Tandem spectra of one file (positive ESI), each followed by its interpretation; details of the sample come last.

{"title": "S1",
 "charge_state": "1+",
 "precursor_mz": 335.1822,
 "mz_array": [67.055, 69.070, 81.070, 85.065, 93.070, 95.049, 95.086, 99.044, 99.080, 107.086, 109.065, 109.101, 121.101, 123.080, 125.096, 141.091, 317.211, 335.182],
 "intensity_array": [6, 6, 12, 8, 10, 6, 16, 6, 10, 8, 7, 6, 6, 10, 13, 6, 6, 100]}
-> Ion formula probably C17H28NaO5+. A better scan would help confirm this. Estimated probability 0.76. Observed at 3.2 min.

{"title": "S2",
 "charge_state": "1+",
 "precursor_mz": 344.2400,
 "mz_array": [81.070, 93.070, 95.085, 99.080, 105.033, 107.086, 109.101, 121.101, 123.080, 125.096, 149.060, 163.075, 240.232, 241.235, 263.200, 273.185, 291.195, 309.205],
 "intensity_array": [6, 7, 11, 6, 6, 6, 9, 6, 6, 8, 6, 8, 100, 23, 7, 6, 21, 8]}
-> Ion formula C18H34NO5+; adduct and structure open. A better scan would help confirm this. Estimated probability 0.92. Observed at 3.2 min.

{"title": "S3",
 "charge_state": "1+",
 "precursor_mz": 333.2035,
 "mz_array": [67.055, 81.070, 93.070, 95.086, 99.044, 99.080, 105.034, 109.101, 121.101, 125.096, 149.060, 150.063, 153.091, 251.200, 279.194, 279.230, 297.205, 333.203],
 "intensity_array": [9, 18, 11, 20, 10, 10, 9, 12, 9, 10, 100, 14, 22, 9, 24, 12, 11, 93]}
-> Tentative formulas, best first: C20H29O4+ (90% of fragment height); C18H30NaO4+ (90% of fragment height). Fragments with one fitting formula: 109.101 C8H13+, 95.086 C7H11+, 81.070 C6H9+. Observed at 3.2 min.

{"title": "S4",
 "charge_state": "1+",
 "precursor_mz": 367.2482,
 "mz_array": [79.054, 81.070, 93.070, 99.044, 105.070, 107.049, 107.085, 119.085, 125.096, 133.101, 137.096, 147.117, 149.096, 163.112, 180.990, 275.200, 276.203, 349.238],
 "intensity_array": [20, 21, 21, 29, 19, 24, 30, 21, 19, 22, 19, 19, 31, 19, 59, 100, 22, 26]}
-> A weak lead: MG 18:4;O, C21H34O5, [M+H]+. Estimated probability 0.68. Observed at 3.3 min.

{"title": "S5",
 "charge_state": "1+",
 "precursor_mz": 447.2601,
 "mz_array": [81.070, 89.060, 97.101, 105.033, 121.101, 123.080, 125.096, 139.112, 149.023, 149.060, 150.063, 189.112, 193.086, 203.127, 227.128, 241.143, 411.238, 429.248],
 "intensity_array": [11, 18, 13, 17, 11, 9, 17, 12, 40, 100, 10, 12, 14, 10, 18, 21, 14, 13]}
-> Ion formula probably C22H39O9+. Observed at 3.3 min.

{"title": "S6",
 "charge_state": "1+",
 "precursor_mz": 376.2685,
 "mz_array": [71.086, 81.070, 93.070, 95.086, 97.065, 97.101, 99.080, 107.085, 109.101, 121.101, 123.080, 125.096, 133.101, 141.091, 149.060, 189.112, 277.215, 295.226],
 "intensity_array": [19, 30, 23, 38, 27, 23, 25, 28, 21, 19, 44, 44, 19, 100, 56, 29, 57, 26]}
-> Ion C19H38NO6+, likely [M+NH4]+ of C19H34O6; structure open. Estimated probability 0.72. Observed at 3.3 min.

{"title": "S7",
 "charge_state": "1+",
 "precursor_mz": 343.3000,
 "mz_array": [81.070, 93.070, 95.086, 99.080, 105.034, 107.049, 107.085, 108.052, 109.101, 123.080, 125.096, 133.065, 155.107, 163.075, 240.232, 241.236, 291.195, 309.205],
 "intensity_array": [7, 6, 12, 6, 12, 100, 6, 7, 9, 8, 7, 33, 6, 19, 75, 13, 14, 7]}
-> Fragments with one fitting formula: 109.101 C8H13+, 95.086 C7H11+, 81.070 C6H9+. Observed at 3.3 min.

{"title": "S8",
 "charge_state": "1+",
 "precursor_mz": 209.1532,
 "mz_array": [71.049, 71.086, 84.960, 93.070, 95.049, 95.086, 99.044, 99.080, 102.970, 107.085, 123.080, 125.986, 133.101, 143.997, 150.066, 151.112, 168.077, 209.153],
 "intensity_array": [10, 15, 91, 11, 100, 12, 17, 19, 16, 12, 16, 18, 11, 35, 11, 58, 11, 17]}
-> Ion C13H21O2+, likely [M+H]+ of C13H20O2; structure open. Estimated probability 0.82. Observed at 3.3 min.

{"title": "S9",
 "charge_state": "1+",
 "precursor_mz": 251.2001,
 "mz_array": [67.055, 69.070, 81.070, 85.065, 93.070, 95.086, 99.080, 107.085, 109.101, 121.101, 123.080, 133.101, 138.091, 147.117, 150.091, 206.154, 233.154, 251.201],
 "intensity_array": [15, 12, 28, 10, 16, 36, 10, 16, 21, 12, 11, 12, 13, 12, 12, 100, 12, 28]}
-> Ion C16H27O2+, likely [M+H]+ of C16H26O2; structure open. Estimated probability 0.75. Observed at 3.3 min.

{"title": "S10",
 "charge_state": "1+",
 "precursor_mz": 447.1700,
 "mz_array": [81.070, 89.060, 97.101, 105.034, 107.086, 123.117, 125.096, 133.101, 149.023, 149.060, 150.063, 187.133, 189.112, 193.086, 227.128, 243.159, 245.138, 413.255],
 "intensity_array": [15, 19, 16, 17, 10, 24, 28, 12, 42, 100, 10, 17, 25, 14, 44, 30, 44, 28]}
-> Tentative formulas, best first: C16H31O14+ (91% of fragment height). Fragments with one fitting formula: 123.117 C9H15+, 97.101 C7H13+, 89.060 C4H9O2+. Possible markers: 89.060 (polyethylene glycol unit). Observed at 3.3 min.

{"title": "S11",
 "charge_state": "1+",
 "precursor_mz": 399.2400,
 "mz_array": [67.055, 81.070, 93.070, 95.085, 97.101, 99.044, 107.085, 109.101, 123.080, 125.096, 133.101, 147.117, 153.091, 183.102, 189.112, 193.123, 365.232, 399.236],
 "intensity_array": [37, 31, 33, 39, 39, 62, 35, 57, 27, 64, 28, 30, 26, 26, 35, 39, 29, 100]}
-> Ion C21H35O7+, likely [M+H]+ of C21H34O7; structure open. Estimated probability 0.84. Observed at 3.3 min.

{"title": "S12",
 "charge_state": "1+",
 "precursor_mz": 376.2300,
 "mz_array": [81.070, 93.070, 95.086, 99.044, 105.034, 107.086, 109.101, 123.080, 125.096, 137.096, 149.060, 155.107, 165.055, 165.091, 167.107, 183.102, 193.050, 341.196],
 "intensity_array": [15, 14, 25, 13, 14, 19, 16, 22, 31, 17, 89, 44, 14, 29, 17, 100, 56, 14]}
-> Ion formula probably C18H34NO7+. A better scan would help confirm this. Estimated probability 0.57. Observed at 3.3 min.

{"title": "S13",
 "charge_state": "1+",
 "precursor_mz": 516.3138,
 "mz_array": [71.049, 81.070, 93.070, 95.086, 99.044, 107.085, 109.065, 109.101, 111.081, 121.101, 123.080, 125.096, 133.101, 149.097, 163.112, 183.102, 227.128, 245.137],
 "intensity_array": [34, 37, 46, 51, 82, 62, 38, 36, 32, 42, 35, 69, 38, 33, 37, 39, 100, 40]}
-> Ion formula probably C26H46NO9+. Estimated probability 0.51. Observed at 3.3 min.
Structure candidates for C26H42O9 [M+NH4]+, most likely first: Pseudomonic acid D, CC(=CC(=O)OCCCCC=CCCC(=O)O)CC1OCC(CC2OC2C(C)C(C)O)C(O)C1O: 43% | none of these: 57%

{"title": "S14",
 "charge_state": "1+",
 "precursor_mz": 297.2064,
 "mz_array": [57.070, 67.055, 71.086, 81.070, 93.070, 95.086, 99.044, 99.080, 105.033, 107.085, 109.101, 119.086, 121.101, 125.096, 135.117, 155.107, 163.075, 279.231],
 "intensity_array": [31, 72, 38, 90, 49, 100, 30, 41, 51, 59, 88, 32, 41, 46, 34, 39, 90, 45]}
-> Ion formula C17H29O4+; adduct and structure open. A better scan would help confirm this. Estimated probability 0.96. Observed at 3.3 min.

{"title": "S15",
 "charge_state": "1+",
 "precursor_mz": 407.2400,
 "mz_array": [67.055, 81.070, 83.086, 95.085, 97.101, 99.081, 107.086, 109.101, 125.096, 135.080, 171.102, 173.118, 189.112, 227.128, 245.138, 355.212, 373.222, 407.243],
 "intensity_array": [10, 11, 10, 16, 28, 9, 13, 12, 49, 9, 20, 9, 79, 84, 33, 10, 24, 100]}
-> Tentative formulas, best first: C23H35O6+ (94% of fragment height). Fragments with one fitting formula: 107.086 C8H11+, 97.101 C7H13+, 95.085 C7H11+. Observed at 3.3 min.

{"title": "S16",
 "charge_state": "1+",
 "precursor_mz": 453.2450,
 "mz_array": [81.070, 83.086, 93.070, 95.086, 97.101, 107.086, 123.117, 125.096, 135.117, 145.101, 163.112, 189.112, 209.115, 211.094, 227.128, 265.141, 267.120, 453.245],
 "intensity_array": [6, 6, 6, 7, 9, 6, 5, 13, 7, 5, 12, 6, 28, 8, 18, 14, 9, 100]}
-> Possibly a dimer of the ion at 227.128. Tentative formulas, best first: C22H38NaO8+ (100% of fragment height). Fragments with one fitting formula: 135.117 C10H15+, 97.101 C7H13+, 95.086 C7H11+. Observed at 3.3 min.

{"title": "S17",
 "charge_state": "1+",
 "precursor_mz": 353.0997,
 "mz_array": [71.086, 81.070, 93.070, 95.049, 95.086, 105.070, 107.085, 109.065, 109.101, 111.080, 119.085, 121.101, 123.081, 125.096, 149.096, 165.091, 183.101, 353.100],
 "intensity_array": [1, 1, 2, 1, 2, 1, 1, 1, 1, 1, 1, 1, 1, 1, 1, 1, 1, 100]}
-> Ion C18H18NaO6+, likely [M+Na]+ of C18H18O6; structure open. A better scan would help confirm this. Estimated probability 0.72. Observed at 3.3 min.

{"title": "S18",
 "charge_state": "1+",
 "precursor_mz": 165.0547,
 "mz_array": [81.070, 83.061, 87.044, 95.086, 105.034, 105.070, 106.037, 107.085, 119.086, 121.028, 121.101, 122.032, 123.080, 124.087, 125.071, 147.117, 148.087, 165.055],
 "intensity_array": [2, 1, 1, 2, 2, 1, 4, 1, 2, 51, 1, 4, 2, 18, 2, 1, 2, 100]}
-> Ion formula probably C9H9O3+. Estimated probability 0.67. Observed at 3.3 min.

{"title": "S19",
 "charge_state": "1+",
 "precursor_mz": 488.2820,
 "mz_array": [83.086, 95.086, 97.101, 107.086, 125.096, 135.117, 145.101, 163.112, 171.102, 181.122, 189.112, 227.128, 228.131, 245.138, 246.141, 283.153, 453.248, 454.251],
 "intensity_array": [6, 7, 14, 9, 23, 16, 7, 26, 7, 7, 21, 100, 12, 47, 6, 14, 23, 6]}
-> Mass differences fit H2O + NH3 to 453.248. Fragments with one fitting formula: 135.117 C10H15+, 107.086 C8H11+, 97.101 C7H13+. Observed at 3.3 min.

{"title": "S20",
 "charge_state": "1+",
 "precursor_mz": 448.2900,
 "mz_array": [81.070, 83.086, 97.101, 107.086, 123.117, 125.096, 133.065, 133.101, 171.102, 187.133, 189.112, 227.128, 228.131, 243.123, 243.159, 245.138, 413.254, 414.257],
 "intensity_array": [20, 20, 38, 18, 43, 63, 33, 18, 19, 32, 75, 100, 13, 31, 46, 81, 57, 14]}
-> Ion formula probably C22H42NO8+. Observed at 3.3 min.

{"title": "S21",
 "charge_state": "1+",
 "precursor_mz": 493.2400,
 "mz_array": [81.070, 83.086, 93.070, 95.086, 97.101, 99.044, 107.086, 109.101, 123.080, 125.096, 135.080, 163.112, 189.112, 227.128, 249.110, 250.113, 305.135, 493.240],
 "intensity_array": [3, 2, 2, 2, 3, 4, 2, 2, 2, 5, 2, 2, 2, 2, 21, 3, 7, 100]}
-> Ion C24H38NaO9+, likely [M+Na]+ of C24H38O9; structure open. Estimated probability 0.84. Observed at 3.3 min.

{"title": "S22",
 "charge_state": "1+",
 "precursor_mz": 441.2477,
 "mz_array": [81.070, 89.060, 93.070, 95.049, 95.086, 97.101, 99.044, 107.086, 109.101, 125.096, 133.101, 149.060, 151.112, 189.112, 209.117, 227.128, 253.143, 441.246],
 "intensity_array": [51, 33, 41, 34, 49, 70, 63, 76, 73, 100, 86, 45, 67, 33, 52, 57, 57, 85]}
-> Ion formula probably C23H37O8+. Estimated probability 0.56. Observed at 3.4 min.

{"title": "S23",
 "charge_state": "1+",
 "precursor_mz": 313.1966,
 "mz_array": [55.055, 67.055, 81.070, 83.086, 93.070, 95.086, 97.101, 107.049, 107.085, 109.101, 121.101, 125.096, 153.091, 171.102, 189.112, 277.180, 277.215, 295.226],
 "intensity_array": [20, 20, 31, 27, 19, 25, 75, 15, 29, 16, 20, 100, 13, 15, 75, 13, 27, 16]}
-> Fragments with one fitting formula: 107.085 C8H11+, 97.101 C7H13+, 81.070 C6H9+. Observed at 3.4 min.

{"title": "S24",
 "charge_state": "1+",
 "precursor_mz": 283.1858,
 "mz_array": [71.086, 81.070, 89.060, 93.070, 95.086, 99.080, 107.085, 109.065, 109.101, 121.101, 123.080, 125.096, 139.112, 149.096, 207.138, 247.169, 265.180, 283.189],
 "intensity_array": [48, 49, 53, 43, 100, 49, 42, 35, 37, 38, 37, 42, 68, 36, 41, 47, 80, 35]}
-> Ion formula probably C14H28NaO4+. This spectrum alone may not be enough to confirm it. Estimated probability 0.63. Observed at 3.4 min.

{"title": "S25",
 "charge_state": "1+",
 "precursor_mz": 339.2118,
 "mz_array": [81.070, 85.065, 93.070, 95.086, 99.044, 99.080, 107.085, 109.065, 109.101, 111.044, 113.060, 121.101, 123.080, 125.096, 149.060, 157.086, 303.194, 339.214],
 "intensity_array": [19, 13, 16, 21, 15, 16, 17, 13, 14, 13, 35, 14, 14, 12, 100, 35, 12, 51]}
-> Fragments with one fitting formula: 107.085 C8H11+, 95.086 C7H11+, 81.070 C6H9+. Observed at 3.4 min.

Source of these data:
Sample origin: Homo sapiens
Mass spectrometer: Q Exactive
Time: day 8
Material: oral cavity swab
Method: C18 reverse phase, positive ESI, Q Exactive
Extract: ethanol-water (9:1)
Keywords: SEED, untargeted metabolomics, fecal
Repository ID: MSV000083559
